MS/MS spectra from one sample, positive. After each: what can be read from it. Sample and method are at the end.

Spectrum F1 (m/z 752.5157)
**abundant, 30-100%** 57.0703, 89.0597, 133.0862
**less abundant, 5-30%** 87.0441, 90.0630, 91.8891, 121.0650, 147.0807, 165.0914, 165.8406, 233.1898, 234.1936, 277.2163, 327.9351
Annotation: Likely CC(C)(C)CC(C)(C)c1ccc(OCCOCCOCCOCCOCCOCCOCCOCCOCCOCCOCCOCCO)cc1 (C38H70O13, [M+NH4]+). Confidence 0.73. Eluted at 324 s.
Candidates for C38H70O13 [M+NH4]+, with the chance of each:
CC(C)(C)CC(C)(C)c1ccc(OCCOCCOCCOCCOCCOCCOCCOCCOCCOCCOCCOCCO)cc1: 73%
CCCCCCCCc1ccc(OCCOCCOCCOCCOCCOCCOCCOCCOCCOCCOCCOCCO)cc1: 4%
not listed: 23%
Assigned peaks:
m/z 57.0703 C4H9+
m/z 87.0441 C4H7O2+
m/z 89.0597 C4H9O2+
m/z 121.0650 C8H9O+
m/z 133.0862 C6H13O3+
m/z 147.0807 C10H11O+
m/z 165.0914 C10H13O2+
m/z 233.1898 C16H25O+
m/z 277.2163 C18H29O2+

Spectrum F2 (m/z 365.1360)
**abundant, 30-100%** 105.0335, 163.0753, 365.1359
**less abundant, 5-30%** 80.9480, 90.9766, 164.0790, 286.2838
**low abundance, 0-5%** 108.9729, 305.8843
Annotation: Likely Di(propylene glycol) dibenzoate, CC(COCC(C)OC(=O)c1ccccc1)OC(=O)c1ccccc1 (C20H22O5, [M+Na]+). Confidence 0.76. Eluted at 316 s.
Candidates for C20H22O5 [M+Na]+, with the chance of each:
Di(propylene glycol) dibenzoate, CC(COCC(C)OC(=O)c1ccccc1)OC(=O)c1ccccc1: 76%
not listed: 24%
Assigned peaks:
m/z 105.0335 C7H5O+ benzoyl
m/z 163.0753 C10H11O2+
m/z 365.1359 C20H22NaO5+ (precursor)

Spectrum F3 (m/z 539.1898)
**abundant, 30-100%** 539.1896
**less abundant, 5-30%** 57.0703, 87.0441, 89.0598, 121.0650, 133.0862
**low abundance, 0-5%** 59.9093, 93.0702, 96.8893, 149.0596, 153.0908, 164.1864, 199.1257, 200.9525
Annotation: Ion C27H32NaO10+, likely [M+Na]+ of C27H32O10; structure open. Likely class: Benzene and substituted derivatives. Another ion of the same compound would help confirm this. Confidence 0.90. Eluted at 319 s.
Assigned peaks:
m/z 57.0703 C4H9+
m/z 87.0441 C4H7O2+
m/z 89.0598 C4H9O2+
m/z 93.0702 C7H9+
m/z 121.0650 C8H9O+
m/z 133.0862 C6H13O3+
m/z 149.0596 C9H9O2+
m/z 153.0908 C9H13O2+
m/z 539.1896 C27H32NaO10+ (precursor)

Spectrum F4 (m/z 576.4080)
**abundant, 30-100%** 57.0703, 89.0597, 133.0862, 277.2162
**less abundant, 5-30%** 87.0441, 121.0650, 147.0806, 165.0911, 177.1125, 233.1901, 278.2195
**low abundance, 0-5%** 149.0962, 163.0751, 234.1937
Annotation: Likely Anapoe-X-114, CC(C)(C)CC(C)(C)c1ccc(OCCOCCOCCOCCOCCOCCOCCOCCO)cc1 (C30H54O9, [M+NH4]+). Likely class: Benzene and substituted derivatives. Confidence 0.71. Eluted at 329 s.
Candidates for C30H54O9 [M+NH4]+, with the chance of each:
Anapoe-X-114, CC(C)(C)CC(C)(C)c1ccc(OCCOCCOCCOCCOCCOCCOCCOCCO)cc1: 71%
not listed: 29%
Assigned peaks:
m/z 57.0703 C4H9+
m/z 87.0441 C4H7O2+
m/z 89.0597 C4H9O2+
m/z 121.0650 C8H9O+
m/z 133.0862 C6H13O3+
m/z 147.0806 C10H11O+
m/z 149.0962 C10H13O+
m/z 163.0751 C10H11O2+
m/z 165.0911 C10H13O2+
m/z 177.1125 C8H17O4+
m/z 233.1901 C16H25O+
m/z 277.2162 C18H29O2+

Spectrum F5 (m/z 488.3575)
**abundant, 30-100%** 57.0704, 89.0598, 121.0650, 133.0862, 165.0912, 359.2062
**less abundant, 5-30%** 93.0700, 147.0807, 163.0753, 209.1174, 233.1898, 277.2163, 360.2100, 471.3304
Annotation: Likely CC(C)(C)CC(C)(C)c1ccc(OCCOCCOCCOCCOCCOCCO)cc1 (C26H46O7, [M+NH4]+). Confidence 0.77. Eluted at 330 s.
Candidates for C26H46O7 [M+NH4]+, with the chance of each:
CC(C)(C)CC(C)(C)c1ccc(OCCOCCOCCOCCOCCOCCO)cc1: 77%
not listed: 23%
Assigned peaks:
m/z 57.0704 C4H9+
m/z 93.0700 C7H9+
m/z 121.0650 C8H9O+
m/z 147.0807 C10H11O+
m/z 163.0753 C10H11O2+
m/z 165.0912 C10H13O2+
m/z 209.1174 C12H17O3+
m/z 233.1898 C16H25O+
m/z 359.2062 C18H31O7+ (C8H19N lost)

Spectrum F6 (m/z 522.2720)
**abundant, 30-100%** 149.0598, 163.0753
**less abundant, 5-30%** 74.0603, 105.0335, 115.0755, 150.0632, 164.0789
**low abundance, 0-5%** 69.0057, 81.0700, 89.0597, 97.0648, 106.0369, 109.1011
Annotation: Low-mass fragments fit 115.0755 C6H11O2+, 74.0603 C3H8NO+. Eluted at 314 s.

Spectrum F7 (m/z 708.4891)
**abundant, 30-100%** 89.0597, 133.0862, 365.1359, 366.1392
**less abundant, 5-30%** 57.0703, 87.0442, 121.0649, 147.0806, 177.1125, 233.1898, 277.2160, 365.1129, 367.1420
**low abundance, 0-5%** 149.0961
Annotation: The ion is C36H70NO12+. Confidence 0.97. Eluted at 325 s.
Assigned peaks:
m/z 57.0703 C4H9+
m/z 87.0442 C4H7O2+
m/z 89.0597 C4H9O2+
m/z 121.0649 C8H9O+
m/z 133.0862 C6H13O3+
m/z 147.0806 C10H11O+
m/z 149.0961 C10H13O+
m/z 177.1125 C8H17O4+
m/z 233.1898 C16H25O+
m/z 277.2160 C18H29O2+
m/z 366.1392 C14H24NO10+

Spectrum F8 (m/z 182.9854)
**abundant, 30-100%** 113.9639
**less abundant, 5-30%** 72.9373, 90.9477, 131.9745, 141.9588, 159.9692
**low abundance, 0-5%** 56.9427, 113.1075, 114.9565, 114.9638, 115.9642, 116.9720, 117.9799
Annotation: Reads as inorganic or metal-containing ion. Confidence 0.80. Eluted at 319 s.

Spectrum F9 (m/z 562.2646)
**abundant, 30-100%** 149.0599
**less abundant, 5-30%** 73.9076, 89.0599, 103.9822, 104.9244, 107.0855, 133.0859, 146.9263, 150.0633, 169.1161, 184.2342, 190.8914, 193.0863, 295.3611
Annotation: Best ion formula, uncertain: C29H40NO10+. Confidence 0.63. Eluted at 319 s.
Assigned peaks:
m/z 89.0599 C4H9O2+
m/z 107.0855 C8H11+
m/z 133.0859 C6H13O3+
m/z 149.0599 C9H9O2+
m/z 193.0863 C11H13O3+

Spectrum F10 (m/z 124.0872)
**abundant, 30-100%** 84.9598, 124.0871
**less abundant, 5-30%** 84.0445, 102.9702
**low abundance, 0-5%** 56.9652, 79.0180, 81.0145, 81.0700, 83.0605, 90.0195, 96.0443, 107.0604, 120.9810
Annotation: Best ion formula, uncertain: C6H10N3+. The call may need more than this one scan. Eluted at 323 s.

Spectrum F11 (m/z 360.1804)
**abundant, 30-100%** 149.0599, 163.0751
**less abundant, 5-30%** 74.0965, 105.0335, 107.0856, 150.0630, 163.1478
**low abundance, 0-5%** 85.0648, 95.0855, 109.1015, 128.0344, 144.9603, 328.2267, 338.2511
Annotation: Best ion formula, uncertain: C20H26NO5+. Confidence 0.53. Eluted at 309 s.
Assigned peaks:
m/z 74.0965 C4H12N+
m/z 95.0855 C7H11+
m/z 105.0335 C7H5O+
m/z 107.0856 C8H11+
m/z 109.1015 C8H13+
m/z 128.0344 C5H6NO3+
m/z 149.0599 C9H9O2+
m/z 163.0751 C10H11O2+ (C10H15NO3 lost)
m/z 163.1478 C12H19+ (C8H7NO5 lost)

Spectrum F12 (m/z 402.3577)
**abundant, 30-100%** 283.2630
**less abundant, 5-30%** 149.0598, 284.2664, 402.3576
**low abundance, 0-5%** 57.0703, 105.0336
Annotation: [M]+ of C23H48NO4; a weak lead is 2-hexadecanoyloxyethyl-bis(2-hydroxyethyl)-methylazanium, CCCCCCCCCCCCCCCC(=O)OCC[N+](C)(CCO)CCO or something close to it. Confidence 0.70. Eluted at 317 s.
Candidates, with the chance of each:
2-hexadecanoyloxyethyl-bis(2-hydroxyethyl)-methylazanium, CCCCCCCCCCCCCCCC(=O)OCC[N+](C)(CCO)CCO as [M]+: 70%
2-[2-[2-(methylamino)ethoxy]ethoxy]ethyl hexadecanoate, CCCCCCCCCCCCCCCC(=O)OCCOCCOCCNC as [M+H]+: 3%
not listed: 27%
Assigned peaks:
m/z 283.2630 C18H35O2+ (C5H13NO2 lost)
m/z 402.3576 C23H48NO4+ (precursor)

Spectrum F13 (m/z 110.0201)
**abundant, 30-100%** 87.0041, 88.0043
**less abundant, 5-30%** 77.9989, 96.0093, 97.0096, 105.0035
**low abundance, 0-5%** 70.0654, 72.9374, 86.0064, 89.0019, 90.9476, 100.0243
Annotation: Likely magnesium adduct ion: MgC2H4N3O+. Confidence 0.91. Eluted at 326 s.

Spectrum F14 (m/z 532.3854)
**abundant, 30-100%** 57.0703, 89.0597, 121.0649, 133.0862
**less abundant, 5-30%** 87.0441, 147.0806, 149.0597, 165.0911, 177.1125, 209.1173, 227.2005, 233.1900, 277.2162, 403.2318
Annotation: Likely CC(C)(C)CC(C)(C)c1ccc(OCCOCCOCCOCCOCCOCCOCCO)cc1 (C28H50O8, [M+NH4]+). Confidence 0.77. Eluted at 328 s.
Candidates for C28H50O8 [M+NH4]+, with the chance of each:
CC(C)(C)CC(C)(C)c1ccc(OCCOCCOCCOCCOCCOCCOCCO)cc1: 77%
not listed: 23%
Assigned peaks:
m/z 57.0703 C4H9+
m/z 87.0441 C4H7O2+
m/z 121.0649 C8H9O+
m/z 147.0806 C10H11O+
m/z 149.0597 C9H9O2+
m/z 165.0911 C10H13O2+
m/z 209.1173 C12H17O3+
m/z 227.2005 C14H27O2+
m/z 233.1900 C16H25O+
m/z 277.2162 C18H29O2+
m/z 403.2318 C20H35O8+ (C8H19N lost)

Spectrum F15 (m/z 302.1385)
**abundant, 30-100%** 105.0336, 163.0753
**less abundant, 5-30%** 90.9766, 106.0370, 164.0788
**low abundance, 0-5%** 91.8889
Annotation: Likely CC(COC(=O)c1ccccc1)OC(=O)c1ccccc1 (C17H16O4, [M+NH4]+). Likely class: Benzene and substituted derivatives. Confidence 0.77. Eluted at 324 s.
Candidates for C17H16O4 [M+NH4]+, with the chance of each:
CC(COC(=O)c1ccccc1)OC(=O)c1ccccc1: 77%
not listed: 23%
Assigned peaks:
m/z 105.0336 C7H5O+ benzoyl
m/z 163.0753 C10H11O2+ (C7H9NO2 lost)

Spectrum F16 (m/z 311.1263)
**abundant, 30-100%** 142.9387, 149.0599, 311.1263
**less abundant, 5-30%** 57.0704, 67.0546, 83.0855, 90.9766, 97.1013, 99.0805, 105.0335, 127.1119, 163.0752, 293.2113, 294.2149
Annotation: Low-mass fragments fit 127.1119 C8H15O+, 99.0805 C6H11O+, 97.1013 C7H13+, 83.0855 C6H11+, 67.0546 C5H7+, 57.0704 C4H9+. Eluted at 313 s.

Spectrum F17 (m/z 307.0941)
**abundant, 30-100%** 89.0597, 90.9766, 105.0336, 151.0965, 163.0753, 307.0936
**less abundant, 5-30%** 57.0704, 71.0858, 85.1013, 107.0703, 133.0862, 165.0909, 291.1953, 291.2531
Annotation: Ion C17H16NaO4+, likely [M+Na]+ of C17H16O4; structure open. Confidence 0.74. Eluted at 323 s.
Assigned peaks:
m/z 57.0704 C4H9+
m/z 71.0858 C5H11+
m/z 105.0336 C7H5O+
m/z 163.0753 C10H11O2+ (C7H5NaO2 lost)
m/z 165.0909 C10H13O2+ (C7H3NaO2 lost)
m/z 307.0936 C17H16NaO4+ (precursor)

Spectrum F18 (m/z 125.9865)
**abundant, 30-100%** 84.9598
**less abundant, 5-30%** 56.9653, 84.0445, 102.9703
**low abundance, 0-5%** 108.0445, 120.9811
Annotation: Likely calcium adduct ion: CaC3H4NO2+. Confidence 0.65. Eluted at 317 s.

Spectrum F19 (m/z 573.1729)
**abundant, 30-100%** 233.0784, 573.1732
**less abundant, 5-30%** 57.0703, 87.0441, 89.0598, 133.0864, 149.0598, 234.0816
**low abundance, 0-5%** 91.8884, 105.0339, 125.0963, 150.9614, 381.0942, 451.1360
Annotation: Ion C30H30NaO10+, likely [M+Na]+ of C30H30O10; structure open. Confidence 0.77. Eluted at 330 s.
Candidates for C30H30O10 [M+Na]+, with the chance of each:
O=C(OCCOCCOC(=O)c1ccccc1C(=O)OCCOCCOC(=O)c1ccccc1)c1ccccc1 (in silico): 19%
not listed: 81%
Assigned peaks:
m/z 57.0703 C4H9+
m/z 87.0441 C4H7O2+
m/z 89.0598 C4H9O2+
m/z 105.0339 C7H5O+
m/z 125.0963 C8H13O+
m/z 133.0864 C6H13O3+
m/z 149.0598 C9H9O2+
m/z 233.0784 C11H14NaO4+
m/z 381.0942 C19H18NaO7+ (C11H12O3 lost)
m/z 451.1360 C23H24NaO8+ (C7H6O2 lost)
m/z 573.1732 C30H30NaO10+ (precursor)

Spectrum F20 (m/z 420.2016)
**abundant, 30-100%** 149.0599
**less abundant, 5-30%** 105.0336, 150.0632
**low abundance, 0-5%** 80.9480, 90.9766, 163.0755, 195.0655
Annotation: Likely 2-[2-[2-(2-benzoyloxyethoxy)ethoxy]ethoxy]ethyl benzoate, O=C(OCCOCCOCCOCCOC(=O)c1ccccc1)c1ccccc1 (C22H26O7, [M+NH4]+). Likely class: Benzene and substituted derivatives. Confidence 0.76. Eluted at 313 s.
Candidates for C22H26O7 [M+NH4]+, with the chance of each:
2-[2-[2-(2-benzoyloxyethoxy)ethoxy]ethoxy]ethyl benzoate, O=C(OCCOCCOCCOCCOC(=O)c1ccccc1)c1ccccc1: 76%
not listed: 24%
Assigned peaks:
m/z 105.0336 C7H5O+ benzoyl
m/z 149.0599 C9H9O2+
m/z 163.0755 C10H11O2+

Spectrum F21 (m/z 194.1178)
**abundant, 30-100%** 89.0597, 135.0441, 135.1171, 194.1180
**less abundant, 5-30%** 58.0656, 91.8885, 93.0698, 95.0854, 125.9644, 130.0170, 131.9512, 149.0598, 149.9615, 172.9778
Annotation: Best ion formula, uncertain: C11H16NO2+. The call may need more than this one scan. Confidence 0.66. Eluted at 326 s.
Candidates, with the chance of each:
(3-carboxyphenyl)methyl-trimethylazanium, C[N+](C)(C)Cc1cccc(C(=O)O)c1 as [M]+: 21%
(4-carboxyphenyl)methyl-trimethylazanium, C[N+](C)(C)Cc1ccc(C(=O)O)cc1 as [M]+: 11%
1,3-Benzodioxolylbutanamine, CCC(N)Cc1ccc2c(c1)OCO2 as [M+H]+: 5%
not listed: 63%
Assigned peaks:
m/z 58.0656 C3H8N+ (C8H8O2 lost)
m/z 93.0698 C7H9+ (C4H7NO2 lost)
m/z 95.0854 C7H11+ (C4H5NO2 lost)
m/z 135.0441 C8H7O2+ (C3H9N lost)
m/z 135.1171 C10H15+ (CHNO2 lost)
m/z 149.0598 C9H9O2+ (C2H7N lost)
m/z 194.1180 C11H16NO2+ (precursor)

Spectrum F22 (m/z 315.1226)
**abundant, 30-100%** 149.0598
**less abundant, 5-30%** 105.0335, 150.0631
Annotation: [M+H]+ of C18H18O5; best candidate, uncertain: Diethylene glycol dibenzoate, O=C(OCCOCCOC(=O)c1ccccc1)c1ccccc1. Confidence 0.56. Eluted at 324 s.
Candidates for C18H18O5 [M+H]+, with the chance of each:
Diethylene glycol dibenzoate, O=C(OCCOCCOC(=O)c1ccccc1)c1ccccc1: 56%
not listed: 44%
Assigned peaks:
m/z 105.0335 C7H5O+
m/z 149.0598 C9H9O2+ (C9H10O3 lost)

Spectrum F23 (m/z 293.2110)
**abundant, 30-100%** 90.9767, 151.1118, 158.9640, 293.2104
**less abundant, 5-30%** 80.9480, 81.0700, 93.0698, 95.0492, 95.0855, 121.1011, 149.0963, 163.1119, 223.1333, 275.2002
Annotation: The ion is C18H29O3+. This scan alone may not settle the call. Eluted at 310 s.

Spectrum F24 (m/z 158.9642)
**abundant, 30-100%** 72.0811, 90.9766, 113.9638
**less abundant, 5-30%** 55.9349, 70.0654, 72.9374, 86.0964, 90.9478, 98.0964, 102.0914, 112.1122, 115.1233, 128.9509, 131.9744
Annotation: Unassigned. Eluted at 322 s.

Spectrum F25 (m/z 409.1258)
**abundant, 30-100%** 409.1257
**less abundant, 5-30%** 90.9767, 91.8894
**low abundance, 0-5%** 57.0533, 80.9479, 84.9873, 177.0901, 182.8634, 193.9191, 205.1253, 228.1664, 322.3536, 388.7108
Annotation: The ion is C21H22NaO7+. Another ion of the same compound would help confirm this. Eluted at 317 s.

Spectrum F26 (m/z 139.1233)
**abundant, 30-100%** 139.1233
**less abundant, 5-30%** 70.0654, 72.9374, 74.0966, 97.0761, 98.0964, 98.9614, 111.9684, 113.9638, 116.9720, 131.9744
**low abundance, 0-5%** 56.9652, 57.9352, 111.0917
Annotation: Best ion formula, uncertain: C8H15N2+. The call may need more than this one scan. Eluted at 321 s.

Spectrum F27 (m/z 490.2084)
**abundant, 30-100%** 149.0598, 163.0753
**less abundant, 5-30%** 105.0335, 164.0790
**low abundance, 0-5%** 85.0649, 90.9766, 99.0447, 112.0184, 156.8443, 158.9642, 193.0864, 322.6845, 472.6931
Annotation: No annotation. Eluted at 321 s.

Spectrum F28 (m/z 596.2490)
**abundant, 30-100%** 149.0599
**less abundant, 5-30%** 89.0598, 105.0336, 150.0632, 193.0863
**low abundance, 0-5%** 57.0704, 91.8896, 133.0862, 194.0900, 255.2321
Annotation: Best ion formula, uncertain: C32H38NO10+. The call may need more than this one scan. Confidence 0.71. Eluted at 330 s.
Assigned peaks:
m/z 89.0598 C4H9O2+
m/z 105.0336 C7H5O+
m/z 149.0599 C9H9O2+
m/z 193.0863 C11H13O3+

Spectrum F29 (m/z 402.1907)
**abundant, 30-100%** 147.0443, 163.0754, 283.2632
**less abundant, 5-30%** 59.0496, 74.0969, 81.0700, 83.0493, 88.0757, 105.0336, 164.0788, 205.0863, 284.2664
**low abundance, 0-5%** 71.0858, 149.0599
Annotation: Ion C22H28NO6+, likely [M+NH4]+ of C22H24O6; structure open. Confidence 0.93. Eluted at 314 s.
Assigned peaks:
m/z 59.0496 C3H7O+
m/z 71.0858 C5H11+
m/z 81.0700 C6H9+
m/z 83.0493 C5H7O+
m/z 105.0336 C7H5O+
m/z 147.0443 C9H7O2+
m/z 149.0599 C9H9O2+
m/z 163.0754 C10H11O2+
m/z 205.0863 C12H13O3+ (C10H15NO3 lost)

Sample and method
Organism: Homo sapiens
Instrument: Q Exactive
Study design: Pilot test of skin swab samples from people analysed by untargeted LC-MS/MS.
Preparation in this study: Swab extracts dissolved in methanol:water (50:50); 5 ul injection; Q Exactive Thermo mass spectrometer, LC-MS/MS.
Method: Q Exactive, LC-MS/MS
Extract: methanol:water (50:50)
Material: skin swab
Data set: CMI Loreal pilot swab samples test
